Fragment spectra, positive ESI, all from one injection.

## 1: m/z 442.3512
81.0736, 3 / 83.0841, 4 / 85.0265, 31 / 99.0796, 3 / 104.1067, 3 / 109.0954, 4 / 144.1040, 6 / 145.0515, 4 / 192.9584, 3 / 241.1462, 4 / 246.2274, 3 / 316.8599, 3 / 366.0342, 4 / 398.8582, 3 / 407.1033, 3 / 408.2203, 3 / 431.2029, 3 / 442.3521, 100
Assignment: Best ion formula, uncertain: C25H48NO5+. It comes off at 4.1 min.

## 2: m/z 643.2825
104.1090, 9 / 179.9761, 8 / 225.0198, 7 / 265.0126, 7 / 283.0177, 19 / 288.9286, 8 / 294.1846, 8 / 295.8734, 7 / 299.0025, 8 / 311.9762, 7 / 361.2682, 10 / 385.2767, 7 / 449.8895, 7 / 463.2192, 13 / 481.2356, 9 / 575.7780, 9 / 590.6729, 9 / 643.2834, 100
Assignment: The ion is C29H49NaO12P+. Another ion of the same compound would help confirm this. It comes off at 4.1 min.

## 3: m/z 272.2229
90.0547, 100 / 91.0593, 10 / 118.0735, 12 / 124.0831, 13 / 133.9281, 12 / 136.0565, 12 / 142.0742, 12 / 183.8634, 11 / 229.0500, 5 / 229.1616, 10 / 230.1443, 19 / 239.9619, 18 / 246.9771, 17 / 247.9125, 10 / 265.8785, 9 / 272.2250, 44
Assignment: Best ion formula, uncertain: C15H30NO3+. It comes off at 4.2 min.

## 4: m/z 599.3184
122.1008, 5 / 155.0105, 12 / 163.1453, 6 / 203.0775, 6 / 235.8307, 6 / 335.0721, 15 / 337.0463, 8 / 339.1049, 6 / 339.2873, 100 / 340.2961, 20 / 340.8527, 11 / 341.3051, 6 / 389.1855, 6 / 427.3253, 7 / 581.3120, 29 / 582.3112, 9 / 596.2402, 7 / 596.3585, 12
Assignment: Probably LPI 18:1, C27H51O12P, as [M+H]+. It comes off at 4.6 min.
Fragment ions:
155.0105 C3H8O5P+
335.0721 C9H20O11P+
339.1049 C9H24O11P+
339.2873 C21H39O3+
341.3051 C21H41O3+

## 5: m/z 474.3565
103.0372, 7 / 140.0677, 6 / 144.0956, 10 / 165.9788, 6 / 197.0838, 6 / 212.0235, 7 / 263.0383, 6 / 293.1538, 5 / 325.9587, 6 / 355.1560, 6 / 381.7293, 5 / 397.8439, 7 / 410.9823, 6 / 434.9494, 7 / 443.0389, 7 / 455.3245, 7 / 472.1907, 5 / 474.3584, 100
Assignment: Best ion formula, uncertain: C29H48NO4+. It comes off at 4.7 min.

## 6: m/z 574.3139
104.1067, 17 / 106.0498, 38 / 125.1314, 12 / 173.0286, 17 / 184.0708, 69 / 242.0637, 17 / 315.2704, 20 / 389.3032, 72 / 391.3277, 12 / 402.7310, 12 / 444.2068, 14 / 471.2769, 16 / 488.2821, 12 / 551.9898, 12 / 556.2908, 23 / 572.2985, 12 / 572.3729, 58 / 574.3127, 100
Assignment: Best ion formula, uncertain: C28H49NO9P+. It comes off at 4.8 min.

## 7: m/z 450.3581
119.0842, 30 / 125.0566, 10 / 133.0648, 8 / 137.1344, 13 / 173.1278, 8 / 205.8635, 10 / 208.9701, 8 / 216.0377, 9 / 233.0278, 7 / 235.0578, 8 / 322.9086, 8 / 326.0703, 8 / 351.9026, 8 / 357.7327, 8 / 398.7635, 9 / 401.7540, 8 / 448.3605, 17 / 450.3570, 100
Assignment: Best ion formula, uncertain: C27H48NO4+. It comes off at 4.8 min.

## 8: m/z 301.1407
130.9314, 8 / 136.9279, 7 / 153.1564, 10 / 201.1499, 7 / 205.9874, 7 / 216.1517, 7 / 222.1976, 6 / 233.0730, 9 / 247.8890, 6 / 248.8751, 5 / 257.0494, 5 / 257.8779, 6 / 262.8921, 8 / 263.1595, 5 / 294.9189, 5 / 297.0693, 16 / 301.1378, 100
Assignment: The ion is C16H22NaO4+. Another ion of the same compound would help confirm this. It comes off at 5.0 min.

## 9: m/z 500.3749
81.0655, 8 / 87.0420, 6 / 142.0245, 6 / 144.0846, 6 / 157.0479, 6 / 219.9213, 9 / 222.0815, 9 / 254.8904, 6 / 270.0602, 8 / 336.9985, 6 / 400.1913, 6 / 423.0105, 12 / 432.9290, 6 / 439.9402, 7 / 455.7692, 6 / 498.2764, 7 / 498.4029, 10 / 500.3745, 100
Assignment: Best ion formula, uncertain: C31H50NO4+. A better scan would help confirm this. It comes off at 5.1 min.

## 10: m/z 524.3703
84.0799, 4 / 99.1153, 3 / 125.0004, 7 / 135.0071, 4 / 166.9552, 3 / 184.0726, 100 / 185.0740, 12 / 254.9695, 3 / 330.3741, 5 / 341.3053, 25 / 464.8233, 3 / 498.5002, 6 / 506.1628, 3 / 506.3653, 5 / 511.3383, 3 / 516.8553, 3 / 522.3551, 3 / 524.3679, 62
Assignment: The ion is C26H55NO7P+. A better scan would help confirm this. It comes off at 5.2 min.
Fragment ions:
184.0726 C5H15NO4P+
341.3053 C21H41O3+ (C5H14NO4P lost)
524.3679 precursor

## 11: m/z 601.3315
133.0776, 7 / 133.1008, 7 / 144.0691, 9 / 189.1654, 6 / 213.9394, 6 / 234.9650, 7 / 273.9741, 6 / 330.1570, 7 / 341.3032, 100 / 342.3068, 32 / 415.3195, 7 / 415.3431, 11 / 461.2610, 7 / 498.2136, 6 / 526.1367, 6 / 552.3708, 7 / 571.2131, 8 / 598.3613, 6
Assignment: Tentatively the lipid LPI 18:0 (C27H53O12P, [M+H]+). It comes off at 5.2 min.
Fragment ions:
133.1008 C10H13+
341.3032 C21H41O3+

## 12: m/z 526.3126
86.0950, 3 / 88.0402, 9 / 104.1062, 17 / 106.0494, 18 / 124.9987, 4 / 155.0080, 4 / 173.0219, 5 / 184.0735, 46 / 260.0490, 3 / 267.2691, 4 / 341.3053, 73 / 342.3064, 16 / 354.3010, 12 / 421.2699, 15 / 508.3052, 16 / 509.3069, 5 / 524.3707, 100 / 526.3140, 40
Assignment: The ion is C24H49NO9P+. It comes off at 5.4 min.
Fragment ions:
104.1062 C5H14NO+
106.0494 C3H8NO3+
124.9987 C2H6O4P+
184.0735 C5H15NO4P+
341.3053 C21H41O3+ (C3H8NO6P lost)
421.2699 C21H42O6P+ (C3H7NO3 lost)
526.3140 precursor

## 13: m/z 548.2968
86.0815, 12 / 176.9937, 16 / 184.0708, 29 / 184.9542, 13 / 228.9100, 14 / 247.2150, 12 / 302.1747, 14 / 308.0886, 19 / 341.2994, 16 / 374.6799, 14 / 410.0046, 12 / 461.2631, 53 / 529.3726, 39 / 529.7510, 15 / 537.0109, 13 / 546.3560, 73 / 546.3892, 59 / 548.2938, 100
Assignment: The ion is C24H48NNaO9P+. Another ion of the same compound would help confirm this. It comes off at 5.4 min.

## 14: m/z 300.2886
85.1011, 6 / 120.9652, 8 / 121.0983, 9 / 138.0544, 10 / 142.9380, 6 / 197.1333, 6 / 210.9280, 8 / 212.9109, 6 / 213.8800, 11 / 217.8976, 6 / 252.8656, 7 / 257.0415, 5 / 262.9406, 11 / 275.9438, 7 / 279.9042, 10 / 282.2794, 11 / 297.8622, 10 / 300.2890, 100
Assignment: Best ion formula, uncertain: C18H38NO2+. It comes off at 5.9 min.

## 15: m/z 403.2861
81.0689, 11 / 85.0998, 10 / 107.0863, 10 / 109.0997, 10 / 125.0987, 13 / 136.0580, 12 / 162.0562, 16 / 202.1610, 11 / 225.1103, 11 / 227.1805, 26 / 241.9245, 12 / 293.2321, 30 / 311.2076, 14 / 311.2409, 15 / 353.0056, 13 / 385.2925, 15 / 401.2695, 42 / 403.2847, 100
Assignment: Best ion formula, uncertain: C25H39O4+. A better scan would help confirm this. It comes off at 6.1 min.

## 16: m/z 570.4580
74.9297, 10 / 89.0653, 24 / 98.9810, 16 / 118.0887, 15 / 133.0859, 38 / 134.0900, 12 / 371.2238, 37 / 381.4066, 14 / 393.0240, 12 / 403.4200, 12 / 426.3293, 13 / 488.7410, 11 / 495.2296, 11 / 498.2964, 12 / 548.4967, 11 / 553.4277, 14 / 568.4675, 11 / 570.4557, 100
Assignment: Neutral losses: NH3 to 553.4277. Fragments with one fitting formula: 133.0859 C6H13O3+. Often a marker: 133.0859 (polyethylene glycol unit); isomers are possible. It comes off at 6.1 min.

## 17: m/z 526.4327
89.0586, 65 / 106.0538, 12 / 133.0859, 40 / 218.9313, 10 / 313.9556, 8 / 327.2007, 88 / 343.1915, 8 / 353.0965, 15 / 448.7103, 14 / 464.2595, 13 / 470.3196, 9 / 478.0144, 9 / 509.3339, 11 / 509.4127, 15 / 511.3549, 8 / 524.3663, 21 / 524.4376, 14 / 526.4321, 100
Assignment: Fragments with one fitting formula: 133.0859 C6H13O3+, 89.0586 C4H9O2+. Often a marker: 133.0859 (polyethylene glycol unit), 89.0586 (polyethylene glycol unit); isomers are possible. It comes off at 6.2 min.

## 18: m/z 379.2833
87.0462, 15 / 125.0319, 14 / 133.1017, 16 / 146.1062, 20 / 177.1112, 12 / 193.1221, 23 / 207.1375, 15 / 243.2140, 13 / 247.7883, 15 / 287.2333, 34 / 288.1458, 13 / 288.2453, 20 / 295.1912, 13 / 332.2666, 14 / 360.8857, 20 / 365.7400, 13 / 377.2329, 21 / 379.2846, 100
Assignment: Best ion formula, uncertain: C23H39O4+. Much of the strong signal is not assigned to this ion. It comes off at 6.2 min.

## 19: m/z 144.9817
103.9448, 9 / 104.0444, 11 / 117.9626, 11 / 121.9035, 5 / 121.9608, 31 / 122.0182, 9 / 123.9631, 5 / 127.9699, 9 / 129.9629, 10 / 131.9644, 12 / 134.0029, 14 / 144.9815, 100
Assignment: Best ion formula, uncertain: C2H7ClO3P+. It comes off at 6.5 min.

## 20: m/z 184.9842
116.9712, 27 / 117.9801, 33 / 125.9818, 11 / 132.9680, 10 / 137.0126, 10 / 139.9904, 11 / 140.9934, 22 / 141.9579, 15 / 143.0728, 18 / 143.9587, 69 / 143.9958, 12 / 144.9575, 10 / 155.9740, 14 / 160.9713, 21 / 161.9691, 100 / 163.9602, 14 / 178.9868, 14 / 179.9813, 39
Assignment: Reads as inorganic or metal-containing ion. It comes off at 6.6 min.

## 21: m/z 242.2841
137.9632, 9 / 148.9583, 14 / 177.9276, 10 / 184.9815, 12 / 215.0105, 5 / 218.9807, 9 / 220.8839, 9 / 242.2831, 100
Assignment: Best ion formula, uncertain: C16H36N+. It comes off at 6.6 min.

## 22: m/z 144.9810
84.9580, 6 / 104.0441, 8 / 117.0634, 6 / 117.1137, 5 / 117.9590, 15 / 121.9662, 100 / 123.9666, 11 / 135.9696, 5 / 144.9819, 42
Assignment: Reads as inorganic or metal-containing ion. It comes off at 7.1 min.

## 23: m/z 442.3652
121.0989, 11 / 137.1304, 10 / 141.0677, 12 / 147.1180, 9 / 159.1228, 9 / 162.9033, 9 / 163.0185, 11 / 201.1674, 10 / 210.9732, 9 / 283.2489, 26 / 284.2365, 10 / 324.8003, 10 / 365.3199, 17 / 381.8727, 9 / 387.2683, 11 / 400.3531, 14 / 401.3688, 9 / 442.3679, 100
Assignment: Neutral losses: C2H2O to 400.3531. Fragments with one fitting formula: 159.1228 C6H15N4O+. It comes off at 7.5 min.

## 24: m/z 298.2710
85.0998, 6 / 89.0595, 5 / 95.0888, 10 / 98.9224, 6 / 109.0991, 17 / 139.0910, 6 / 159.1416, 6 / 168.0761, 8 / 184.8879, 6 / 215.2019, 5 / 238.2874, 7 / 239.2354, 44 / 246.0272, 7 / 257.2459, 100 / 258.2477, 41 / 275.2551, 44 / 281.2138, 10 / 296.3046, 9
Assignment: Fragments with one fitting formula: 89.0595 C4H9O2+. It comes off at 7.7 min.

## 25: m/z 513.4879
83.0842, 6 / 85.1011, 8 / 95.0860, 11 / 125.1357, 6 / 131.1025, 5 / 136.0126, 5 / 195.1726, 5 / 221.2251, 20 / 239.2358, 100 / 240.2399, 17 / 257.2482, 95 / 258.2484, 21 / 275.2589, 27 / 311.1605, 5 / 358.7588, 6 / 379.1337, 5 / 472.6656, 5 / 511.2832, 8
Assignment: The ion is C32H65O4+. A better scan would help confirm this. It comes off at 7.7 min.

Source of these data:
Sample origin: Mus musculus
Instrument: Bruker impact HD (Q-TOF)
Study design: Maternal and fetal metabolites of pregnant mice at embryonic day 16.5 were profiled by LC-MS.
Sample: time: embryonic day 16.5
Study: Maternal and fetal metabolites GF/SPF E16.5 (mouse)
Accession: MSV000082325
